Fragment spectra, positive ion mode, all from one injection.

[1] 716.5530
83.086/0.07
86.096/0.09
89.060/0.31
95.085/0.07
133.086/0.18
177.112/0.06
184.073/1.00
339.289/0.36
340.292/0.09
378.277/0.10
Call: Low-mass fragments fit 95.085 C7H11+, 89.060 C4H9O2+, 86.096 C5H12N+, 83.086 C6H11+. Often a marker: 89.060 (polyethylene glycol unit); isomers are possible. Formula: undetermined. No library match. It comes off at 7.2 min.

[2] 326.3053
81.070/0.20 (C6H9+)
83.086/0.23 (C6H11+)
95.086/0.27 (C7H11+)
97.101/0.19 (C7H13+)
109.101/0.16 (C8H13+)
121.101/0.14 (C9H13+)
135.117/0.14 (C10H15+)
308.294/0.19 (C20H38NO+)
309.283/0.35
326.305/1.00 (C20H40NO2+ precursor)
Call: The ion is C20H40NO2+. Confidence 1.00. It comes off at 7.0 min.

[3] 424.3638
89.060/1.00
90.063/0.05
107.070/0.03
133.086/0.76
134.089/0.06
151.097/0.07 (C6H15O4+)
177.112/0.12
195.123/0.05 (C8H19O5+)
239.149/0.92 (C10H23O6+)
240.152/0.13
Call: [M+NH4]+ of C22H46O6; probably Laureth-5, CCCCCCCCCCCCOCCOCCOCCOCCOCCO or a near isomer. Class: Organooxygen compounds. Confidence 0.78. It comes off at 6.5 min.
Structure candidates for C22H46O6 [M+NH4]+, most likely first: Laureth-5, CCCCCCCCCCCCOCCOCCOCCOCCOCCO (49%); CCCCCCCCCCC(C)OCCOCCOCCOCCOCCO (17%); CCCCCCCCCC(CC)OCCOCCOCCOCCOCCO (9%); CCCCCCCC(CCCC)OCCOCCOCCOCCOCCO (4%); not listed (21%)

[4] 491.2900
149.096/0.60 (C10H13O+)
251.046/0.37 (C12H12O4P+)
267.041/0.57 (C12H12O5P+)
307.109/0.50 (C16H20O4P+)
323.104/0.72 (C16H20O5P+)
363.172/0.90 (C20H28O4P+)
379.167/1.00 (C20H28O5P+)
419.234/0.37 (C24H36O4P+)
435.229/0.89 (C24H36O5P+)
436.233/0.31
Call: Likely formula C28H43O5P ([M+H]+, ion C28H44O5P+). Confidence 0.75. It comes off at 7.0 min.

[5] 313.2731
81.070/0.19 (C6H9+)
83.086/0.15 (C6H11+)
85.101/0.27 (C6H13+)
95.086/0.30 (C7H11+)
97.101/0.10 (C7H13+)
109.101/0.17 (C8H13+)
272.294/0.13
296.294/0.13
297.278/0.41
313.273/1.00 (C19H37O3+ precursor)
Call: The ion is C19H37O3+. Confidence 1.00. It comes off at 7.1 min.

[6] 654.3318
83.049/0.55 (C5H7O+)
174.031/0.25 (C6H9NO3P+)
181.026/1.00 (C5H10O5P+)
227.047/0.18 (C10H12O4P+)
313.119/0.37 (C15H22O5P+)
369.182/0.69 (C19H30O5P+)
598.269/0.45 (C29H46NO8P2+)
599.272/0.18
637.305/0.21 (C33H51O8P2+)
654.331/0.75 (C33H54NO8P2+ precursor)
Call: Ion formula probably C33H54NO8P2+. Confidence 0.52. It comes off at 7.0 min.

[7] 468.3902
85.101/0.14 (C6H13+)
89.060/1.00
90.063/0.05
97.102/0.04 (C7H13+)
133.086/0.58
177.112/0.17
257.247/0.05 (C16H33O2+)
283.175/0.20 (C12H27O7+)
451.362/0.17 (C24H51O7+)
452.366/0.06
Call: Likely formula C24H50O7 ([M+NH4]+, ion C24H54NO7+). Class: Organooxygen compounds. Confidence 0.82. It comes off at 6.6 min.
Structure candidates for C24H50O7 [M+NH4]+, most likely first: Hexaethylene glycol monododecyl ether, CCCCCCCCCCCCOCCOCCOCCOCCOCCOCCO (35%); CCCCCCCCCCC(C)OCCOCCOCCOCCOCCOCCO (in silico) (5%); not listed (60%)

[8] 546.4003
85.101/0.18 (C6H13+)
89.060/1.00
121.065/0.39 (C8H9O+)
133.086/0.77
165.091/0.26 (C10H13O2+)
177.112/0.22
247.206/0.22 (C17H27O+)
291.231/0.34 (C19H31O2+)
403.233/0.21 (C20H35O8+)
529.374/0.19 (C29H53O8+)
Call: Tentatively CCCCCCCCCc1ccc(OCCOCCOCCOCCOCCOCCOCCO)cc1 or a related isomer (C29H52O8, [M+NH4]+). Confidence 0.52. It comes off at 6.5 min.
Structure candidates for C29H52O8 [M+NH4]+, most likely first: CCCCCCCCCc1ccc(OCCOCCOCCOCCOCCOCCOCCO)cc1 (22%); CCCCCCC(C)(C)c1ccc(OCCOCCOCCOCCOCCOCCOCCO)cc1 (18%); not listed (60%)

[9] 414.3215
85.101/0.18 (C6H13+)
89.060/0.41
119.086/1.00 (C9H11+)
120.089/0.07
121.065/0.55 (C8H9O+)
133.086/0.22
165.091/0.38 (C10H13O2+)
209.117/0.10 (C12H17O3+)
271.154/0.94 (C14H23O5+)
272.157/0.18
Call: Tentatively nonoxynol 4, CCCCCCCCCc1ccc(OCCOCCOCCOCCO)cc1 or a related isomer (C23H40O5, [M+NH4]+). Confidence 0.50. It comes off at 6.5 min.
Structure candidates for C23H40O5 [M+NH4]+, most likely first: nonoxynol 4, CCCCCCCCCc1ccc(OCCOCCOCCOCCO)cc1 (8%); CCCCCCC(C)(C)c1ccc(OCCOCCOCCOCCO)cc1 (5%); not listed (87%)

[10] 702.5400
85.101/0.17 (C6H13+)
89.060/1.00
95.086/0.18 (C7H11+)
133.086/0.60
177.112/0.18
184.073/0.19 (C5H15NO4P+)
339.289/1.00 (C21H39O3+)
340.293/0.27
364.261/0.26
563.540/0.47 (C37H71O3+)
Call: Ion formula probably C39H77NO7P+. This scan alone may not settle the call. Confidence 0.69. It comes off at 6.7 min.

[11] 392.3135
81.019/0.07
89.060/0.30
133.086/0.19
149.023/0.08
184.073/0.12
195.123/0.46
262.177/1.00 (C14H25NNaO2+)
263.181/0.19
374.303/0.05 (C22H41NNaO2+)
392.315/0.09 (C22H43NNaO3+ precursor)
Call: Ion formula probably C22H43NNaO3+. Confidence 0.51. It comes off at 7.0 min.

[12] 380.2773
81.019/1.00 (CH5O4+)
94.026/0.47 (C3H5NNaO+)
145.043/0.20
150.089/0.17 (C7H13NNaO+)
164.105/0.17 (C8H15NNaO+)
178.120/0.18 (C9H17NNaO+)
184.073/0.22
222.147/0.18 (C11H21NNaO2+)
250.177/0.74 (C13H25NNaO2+)
266.172/0.22 (C13H25NNaO3+)
Call: Ion formula probably C20H39NNaO4+. This scan alone may not settle the call. Confidence 0.71. It comes off at 7.1 min.

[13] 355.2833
81.070/0.11 (C6H9+)
83.086/0.05 (C6H11+)
95.086/0.13 (C7H11+)
109.101/0.09 (C8H13+)
121.101/0.05 (C9H13+)
123.117/0.05 (C9H15+)
245.226/0.08 (C18H29+)
263.237/0.07 (C18H31O+)
338.341/0.08
355.282/1.00 (C21H39O4+ precursor)
Call: Likely formula C21H38O4 ([M+H]+, ion C21H39O4+). Confidence 0.93. It comes off at 7.1 min.

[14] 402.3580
143.107/0.05 (C8H15O2+)
283.263/1.00 (C18H35O2+)
284.266/0.24
402.358/0.27 (C23H48NO4+ precursor)
Call: Tentatively 2-hexadecanoyloxyethyl-bis(2-hydroxyethyl)-methylazanium, CCCCCCCCCCCCCCCC(=O)OCC[N+](C)(CCO)CCO or a related isomer (C23H48NO4, [M]+). Confidence 0.70. It comes off at 6.6 min.
Structure candidates, most likely first: 2-hexadecanoyloxyethyl-bis(2-hydroxyethyl)-methylazanium, CCCCCCCCCCCCCCCC(=O)OCC[N+](C)(CCO)CCO as [M]+ (70%); 2-[2-[2-(methylamino)ethoxy]ethoxy]ethyl hexadecanoate, CCCCCCCCCCCCCCCC(=O)OCCOCCOCCNC as [M+H]+ (5%); not listed (25%)

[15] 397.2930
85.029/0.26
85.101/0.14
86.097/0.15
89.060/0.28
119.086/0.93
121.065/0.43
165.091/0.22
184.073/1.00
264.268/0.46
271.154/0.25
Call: Low-mass fragments fit 119.086 C9H11+, 89.060 C4H9O2+, 86.097 C5H12N+, 85.101 C6H13+, 85.029 C4H5O2+. Often a marker: 89.060 (polyethylene glycol unit); isomers are possible. Formula: undetermined. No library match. It comes off at 6.5 min.

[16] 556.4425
87.044/0.05 (C4H7O2+)
89.060/1.00 (C4H9O2+)
90.063/0.05
133.086/0.74 (C6H13O3+)
134.089/0.05
177.112/0.25 (C8H17O4+)
221.138/0.04
283.175/0.05 (C12H27O7+)
371.228/0.38 (C16H35O9+)
372.231/0.08
Call: [M+NH4]+ of C28H58O9; probably Octaethylene glycol monododecyl ether, CCCCCCCCCCCCOCCOCCOCCOCCOCCOCCOCCOCCO or a near isomer. Class: Organooxygen compounds. Confidence 0.74. It comes off at 6.5 min.
Structure candidates for C28H58O9 [M+NH4]+, most likely first: Octaethylene glycol monododecyl ether, CCCCCCCCCCCCOCCOCCOCCOCCOCCOCCOCCOCCO (74%); not listed (26%)

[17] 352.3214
81.070/0.83 (C6H9+)
83.086/0.23 (C6H11+)
95.086/0.87 (C7H11+)
109.101/0.56 (C8H13+)
123.117/0.31 (C9H15+)
137.132/0.17 (C10H17+)
317.284/0.16 (C22H37O+)
335.294/1.00 (C22H39O2+)
336.297/0.31
352.320/0.26 (C22H42NO2+ precursor)
Call: A weak lead: FA 22:3, C22H38O2, [M+NH4]+. Confidence 0.55. It comes off at 7.0 min.

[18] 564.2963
119.086/1.00 (C9H11+)
120.089/0.11
129.055/0.04
133.065/0.13 (C9H9O+)
279.122/0.05 (C15H19O5+)
Call: Ion formula probably C33H42NO7+. Confidence 0.60. It comes off at 6.9 min.

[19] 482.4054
89.060/1.00
90.063/0.05
133.086/0.63
134.089/0.05
177.112/0.19
195.123/0.04
239.149/0.04
283.174/0.55 (C12H27O7+)
284.178/0.08
Call: Likely formula C25H52O7 ([M+NH4]+, ion C25H56NO7+). Class: Organooxygen compounds. Confidence 0.88. It comes off at 6.8 min.
Structure candidates for C25H52O7 [M+NH4]+, most likely first: CCCCCCCCCCCCCOCCOCCOCCOCCOCCOCCO (27%); CCCCCCCCCCCC(C)OCCOCCOCCOCCOCCOCCO (in silico) (8%); not listed (65%)

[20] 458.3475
85.101/0.20 (C6H13+)
89.060/1.00
119.086/0.31 (C9H11+)
121.065/0.86 (C8H9O+)
133.086/0.69
165.091/0.55 (C10H13O2+)
209.117/0.22 (C12H17O3+)
291.232/0.24
315.180/0.94 (C16H27O6+)
441.321/0.27 (C25H45O6+)
Call: Tentatively CCCCCCCCCc1ccc(OCCOCCOCCOCCOCCO)cc1 or a related isomer (C25H44O6, [M+NH4]+). Class: Benzene and substituted derivatives. Confidence 0.51. It comes off at 6.6 min.
Structure candidates for C25H44O6 [M+NH4]+, most likely first: CCCCCCC(C)(C)c1ccc(OCCOCCOCCOCCOCCO)cc1 (28%); CCCCCCCCCc1ccc(OCCOCCOCCOCCOCCO)cc1 (14%); not listed (58%)

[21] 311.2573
81.070/0.19 (C6H9+)
83.086/0.21 (C6H11+)
95.086/0.18 (C7H11+)
97.101/0.15 (C7H13+)
121.101/0.17 (C9H13+)
135.044/1.00
135.117/0.12 (C10H15+)
136.047/0.10
161.096/0.64 (C11H13O+)
311.257/0.51 (C19H35O3+ precursor)
Call: The ion is C19H35O3+. This scan alone may not settle the call. Confidence 0.94. It comes off at 6.7 min.

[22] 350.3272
81.070/0.06 (C6H9+)
89.060/0.78
90.063/0.04
95.086/0.06 (C7H11+)
107.070/0.05 (C4H11O3+)
133.086/0.12
142.159/0.07
151.097/1.00 (C6H15O4+)
152.100/0.08
210.185/0.04
Call: Tentatively 2-[2-(2-tridecoxyethoxy)ethoxy]ethanol, CCCCCCCCCCCCCOCCOCCOCCO or a related isomer (C19H40O4, [M+NH4]+). Class: Organooxygen compounds. Confidence 0.56. It comes off at 6.9 min.
Structure candidates for C19H40O4 [M+NH4]+, most likely first: 2-[2-(2-tridecoxyethoxy)ethoxy]ethanol, CCCCCCCCCCCCCOCCOCCOCCO (56%); not listed (44%)

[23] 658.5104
87.044/0.07 (C4H7O2+)
89.060/1.00 (C4H9O2+)
90.063/0.05
131.070/0.03
133.086/0.77 (C6H13O3+)
134.089/0.05
177.112/0.25 (C8H17O4+)
221.138/0.04
459.280/0.18 (C20H43O11+)
460.283/0.05
Call: Likely formula C33H68O11 ([M+NH4]+, ion C33H72NO11+). Class: Organooxygen compounds. Confidence 0.77. It comes off at 6.8 min.
Structure candidates for C33H68O11 [M+NH4]+, most likely first: C13-Alcohol-10-ethoxylate, CCCCCCCCCCCCCOCCOCCOCCOCCOCCOCCOCCOCCOCCOCCO (23%); CCCCCCCCCCCC(C)OCCOCCOCCOCCOCCOCCOCCOCCOCCOCCO (20%); CC(C)CCCCCCCCCCOCCOCCOCCOCCOCCOCCOCCOCCOCCOCCO (5%); not listed (52%)

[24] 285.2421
81.070/0.18 (C6H9+)
83.086/0.09 (C6H11+)
85.101/0.19 (C6H13+)
95.086/0.28 (C7H11+)
109.101/0.17 (C8H13+)
123.117/0.10 (C9H15+)
135.044/0.10
244.263/0.21
269.252/0.12
285.242/1.00 (C17H33O3+ precursor)
Call: A weak lead: MG 14:0, C17H34O4, [M+H-H2O]+. Confidence 0.65. It comes off at 6.4 min.

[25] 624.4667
81.070/0.06 (C6H9+)
89.060/0.17 (C4H9O2+)
95.086/0.06 (C7H11+)
111.080/0.04
121.101/0.09 (C9H13+)
133.086/0.11 (C6H13O3+)
135.117/0.05 (C10H15+)
219.211/0.07 (C16H27+)
281.247/1.00 (C18H33O2+)
282.250/0.25
Call: Likely formula C32H62O10 ([M+NH4]+, ion C32H66NO10+). Confidence 0.81. It comes off at 7.2 min.
Structure candidates for C32H62O10 [M+NH4]+, most likely first: CCCCCCC=CCCCCCCCC(=O)OCCOCCOCCOCCOCCOCCOCCOCCO (in silico) (20%); not listed (80%)

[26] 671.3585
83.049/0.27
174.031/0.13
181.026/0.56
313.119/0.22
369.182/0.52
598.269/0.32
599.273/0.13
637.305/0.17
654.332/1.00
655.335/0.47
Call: Neutral losses: NH3 to 654.332. Candidate ion formulas, none certain: C27H56N2NaO15+ 0.09. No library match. It comes off at 7.0 min.

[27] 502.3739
85.101/0.19 (C6H13+)
89.060/1.00
121.065/0.56 (C8H9O+)
133.086/0.70
165.091/0.41 (C10H13O2+)
177.112/0.20
247.206/0.19 (C17H27O+)
291.231/0.33
359.207/0.44 (C18H31O7+)
485.347/0.25 (C27H49O7+)
Call: Tentatively CCCCCCCCCc1ccc(OCCOCCOCCOCCOCCOCCO)cc1 or a related isomer (C27H48O7, [M+NH4]+). Class: Benzene and substituted derivatives. Confidence 0.51. It comes off at 6.5 min.
Structure candidates for C27H48O7 [M+NH4]+, most likely first: CCCCCCC(C)(C)c1ccc(OCCOCCOCCOCCOCCOCCO)cc1 (21%); CCCCCCCCCc1ccc(OCCOCCOCCOCCOCCOCCO)cc1 (14%); not listed (65%)

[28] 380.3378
85.101/0.15 (C6H13+)
89.060/1.00
107.070/0.08 (C4H11O3+)
133.086/0.43
151.096/0.06 (C6H15O4+)
177.112/0.10
184.073/0.09
195.123/0.46 (C8H19O5+)
363.311/0.41 (C20H43O5+)
364.314/0.11
Call: [M+NH4]+ of C20H42O5; probably 3,6,9,12-Tetraoxatetracosan-1-ol, CCCCCCCCCCCCOCCOCCOCCOCCO or a near isomer. Class: Organooxygen compounds. Confidence 0.71. It comes off at 6.7 min.
Structure candidates for C20H42O5 [M+NH4]+, most likely first: 3,6,9,12-Tetraoxatetracosan-1-ol, CCCCCCCCCCCCOCCOCCOCCOCCO (71%); 2-[2-[2-[2-(3-methylundecoxy)ethoxy]ethoxy]ethoxy]ethanol, CCCCCCCCC(C)CCOCCOCCOCCOCCO (6%); not listed (23%)

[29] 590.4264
85.101/0.19 (C6H13+)
87.044/0.14 (C4H7O2+)
89.060/1.00
121.065/0.30 (C8H9O+)
133.086/0.75
165.091/0.20 (C10H13O2+)
177.112/0.19
247.206/0.22 (C17H27O+)
291.231/0.35 (C19H31O2+)
573.401/0.14 (C31H57O9+)
Call: Tentatively CCCCCCCCCc1ccc(OCCOCCOCCOCCOCCOCCOCCOCCO)cc1 or a related isomer (C31H56O9, [M+NH4]+). Confidence 0.52. It comes off at 6.4 min.
Structure candidates for C31H56O9 [M+NH4]+, most likely first: CCCCCCCCCc1ccc(OCCOCCOCCOCCOCCOCCOCCOCCO)cc1 (30%); CCCCCCC(C)(C)c1ccc(OCCOCCOCCOCCOCCOCCOCCOCCO)cc1 (20%); not listed (50%)

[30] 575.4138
95.016/0.02
119.086/0.40 (C9H11+)
120.089/0.10
133.065/0.02 (C9H9O+)
575.413/1.00 (C29H60NaO9+ precursor)
Call: Likely formula C29H60O9 ([M+Na]+, ion C29H60NaO9+). Class: Organooxygen compounds. Another ion of the same compound would help confirm this. Confidence 0.89. It comes off at 6.8 min.

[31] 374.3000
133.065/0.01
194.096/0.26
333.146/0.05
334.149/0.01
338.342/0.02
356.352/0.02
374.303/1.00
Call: The ion is C22H41NNaO2+. Another ion of the same compound would help confirm this. It comes off at 7.0 min.

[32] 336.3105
89.060/0.75
90.063/0.04
107.070/0.05 (C4H11O3+)
133.086/0.12
151.097/1.00 (C6H15O4+)
152.100/0.07
Call: [M+NH4]+ of C18H38O4; probably Triethylene Glycol Monododecyl Ether, CCCCCCCCCCCCOCCOCCOCCO or a near isomer. Class: Organooxygen compounds. Confidence 0.78. It comes off at 6.6 min.
Structure candidates for C18H38O4 [M+NH4]+, most likely first: Triethylene Glycol Monododecyl Ether, CCCCCCCCCCCCOCCOCCOCCO (78%); 2-[2-(2-dodecan-2-yloxyethoxy)ethoxy]ethanol, CCCCCCCCCCC(C)OCCOCCOCCO (5%); 2-[2-(2-dodecan-3-yloxyethoxy)ethoxy]ethanol, CCCCCCCCCC(CC)OCCOCCOCCO (4%); not listed (13%)

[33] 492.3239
251.047/0.44 (C12H12O4P+)
252.050/0.06
307.109/0.57 (C16H20O4P+)
308.112/0.11
363.172/1.00 (C20H28O4P+)
364.175/0.26
419.235/0.44 (C24H36O4P+)
420.238/0.14
475.297/0.16 (C28H44O4P+)
476.300/0.07
Call: Tentatively bis(2,4-ditert-butylphenyl) hydrogen phosphate, CC(C)(C)c1ccc(OP(=O)(O)Oc2ccc(C(C)(C)C)cc2C(C)(C)C)c(C(C)(C)C)c1 (C28H43O4P, [M+NH4]+). Class: Organic phosphoric acids and derivatives. Confidence 0.64. It comes off at 6.9 min.
Structure candidates for C28H43O4P [M+NH4]+, most likely first: bis(2,4-ditert-butylphenyl) hydrogen phosphate, CC(C)(C)c1ccc(OP(=O)(O)Oc2ccc(C(C)(C)C)cc2C(C)(C)C)c(C(C)(C)C)c1 (64%); bis(2,6-ditert-butylphenyl) hydrogen phosphate, CC(C)(C)c1cccc(C(C)(C)C)c1OP(=O)(O)Oc1c(C(C)(C)C)cccc1C(C)(C)C (4%); bis(3,5-ditert-butylphenyl) hydrogen phosphate, CC(C)(C)c1cc(OP(=O)(O)Oc2cc(C(C)(C)C)cc(C(C)(C)C)c2)cc(C(C)(C)C)c1 (3%); not listed (29%)

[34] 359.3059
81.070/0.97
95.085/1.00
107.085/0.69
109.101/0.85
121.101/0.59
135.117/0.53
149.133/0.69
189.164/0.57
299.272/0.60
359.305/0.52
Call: Candidate ion formulas, none certain: C23H39N2O+ 0.55. If right, neutral C23H38N2O, [M+H]+. If C23H39N2O+: fragment formulas: 299.272 C22H35+, 189.164 C14H21+, 149.133 C11H17+, 135.117 C10H15+, 121.101 C9H13+, 109.101 C8H13+, 107.085 C8H11+, 95.085 C7H11+, 81.070 C6H9+. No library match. It comes off at 6.8 min.

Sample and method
Listed for the study as a whole: Homo sapiens, Propionibacterium acnes
Acquired on: Q Exactive
Preparation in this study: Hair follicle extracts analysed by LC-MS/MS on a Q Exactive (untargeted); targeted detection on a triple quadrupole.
Dataset: hair follicles propimycin detection
